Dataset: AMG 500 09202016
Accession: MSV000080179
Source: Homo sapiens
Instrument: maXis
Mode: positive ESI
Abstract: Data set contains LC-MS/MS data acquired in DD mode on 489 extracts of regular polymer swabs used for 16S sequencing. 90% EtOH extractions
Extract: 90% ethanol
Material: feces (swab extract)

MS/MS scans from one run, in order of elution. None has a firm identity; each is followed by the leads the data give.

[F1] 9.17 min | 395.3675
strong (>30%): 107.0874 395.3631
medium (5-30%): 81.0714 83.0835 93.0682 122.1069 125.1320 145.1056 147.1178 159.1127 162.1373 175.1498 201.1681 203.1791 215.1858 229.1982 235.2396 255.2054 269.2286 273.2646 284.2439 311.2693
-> Low-mass fragments fit 159.1127 C7H15N2O2+, 125.1320 C9H17+.

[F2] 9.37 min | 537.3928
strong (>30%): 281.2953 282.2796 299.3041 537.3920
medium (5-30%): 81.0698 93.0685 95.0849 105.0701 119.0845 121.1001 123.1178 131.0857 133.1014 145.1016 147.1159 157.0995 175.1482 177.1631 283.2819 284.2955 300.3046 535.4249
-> Low-mass fragments fit 133.1014 C10H13+, 131.0857 C10H11+, 105.0701 C8H9+, 95.0849 C7H11+, 81.0698 C6H9+.

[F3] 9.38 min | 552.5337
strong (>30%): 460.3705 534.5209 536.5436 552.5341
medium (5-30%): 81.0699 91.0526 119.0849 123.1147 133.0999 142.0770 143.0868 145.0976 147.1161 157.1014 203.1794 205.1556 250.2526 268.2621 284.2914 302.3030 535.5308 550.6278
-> Ion formula probably C35H70NO3+.

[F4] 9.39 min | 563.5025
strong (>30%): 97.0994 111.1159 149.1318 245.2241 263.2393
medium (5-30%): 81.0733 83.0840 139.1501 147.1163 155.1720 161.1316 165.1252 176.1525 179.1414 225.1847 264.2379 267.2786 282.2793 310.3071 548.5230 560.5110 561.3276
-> Ion formula probably C36H67O4+. This scan alone may not settle the call. Much of the strong signal is not assigned to this ion.

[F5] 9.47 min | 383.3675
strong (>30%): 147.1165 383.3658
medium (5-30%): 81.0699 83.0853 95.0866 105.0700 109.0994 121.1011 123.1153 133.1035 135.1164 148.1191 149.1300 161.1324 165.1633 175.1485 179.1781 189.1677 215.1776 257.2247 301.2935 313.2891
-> Ion formula C28H47+; adduct and structure open. This scan alone may not settle the call.

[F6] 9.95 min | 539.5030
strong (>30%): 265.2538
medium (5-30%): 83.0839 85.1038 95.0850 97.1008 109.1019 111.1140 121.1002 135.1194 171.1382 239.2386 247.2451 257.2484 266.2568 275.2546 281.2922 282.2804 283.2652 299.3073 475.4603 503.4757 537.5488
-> Ion formula C34H67O4+; adduct and structure open. This scan alone may not settle the call.

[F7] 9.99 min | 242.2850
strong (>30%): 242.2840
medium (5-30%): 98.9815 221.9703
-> Ion formula probably C16H36N+. This scan alone may not settle the call.

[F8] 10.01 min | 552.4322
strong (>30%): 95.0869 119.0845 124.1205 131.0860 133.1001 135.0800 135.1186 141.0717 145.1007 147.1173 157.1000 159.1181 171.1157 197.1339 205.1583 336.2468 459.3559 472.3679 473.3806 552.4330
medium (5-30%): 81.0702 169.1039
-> Low-mass fragments fit 145.1007 C11H13+, 135.0800 C9H11O+, 81.0702 C6H9+.

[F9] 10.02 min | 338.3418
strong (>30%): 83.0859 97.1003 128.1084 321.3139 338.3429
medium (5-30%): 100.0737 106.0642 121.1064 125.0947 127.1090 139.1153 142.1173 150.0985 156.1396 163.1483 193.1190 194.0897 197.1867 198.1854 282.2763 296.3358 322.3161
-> Ion formula C22H44NO+; adduct and structure open.

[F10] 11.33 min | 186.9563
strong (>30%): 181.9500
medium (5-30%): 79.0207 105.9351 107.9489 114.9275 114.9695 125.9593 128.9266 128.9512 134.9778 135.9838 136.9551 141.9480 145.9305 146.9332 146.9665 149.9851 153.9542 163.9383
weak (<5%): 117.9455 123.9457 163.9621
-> Reads as inorganic or metal-containing ion.

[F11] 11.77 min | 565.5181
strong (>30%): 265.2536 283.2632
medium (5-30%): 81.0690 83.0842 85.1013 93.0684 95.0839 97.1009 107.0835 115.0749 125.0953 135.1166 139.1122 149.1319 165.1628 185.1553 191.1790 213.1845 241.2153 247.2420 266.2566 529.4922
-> Ion formula C36H69O4+; adduct and structure open.

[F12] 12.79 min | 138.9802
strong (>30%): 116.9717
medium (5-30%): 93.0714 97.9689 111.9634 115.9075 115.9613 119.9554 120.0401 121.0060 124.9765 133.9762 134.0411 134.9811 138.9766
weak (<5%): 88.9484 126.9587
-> Reads as inorganic or metal-containing ion.
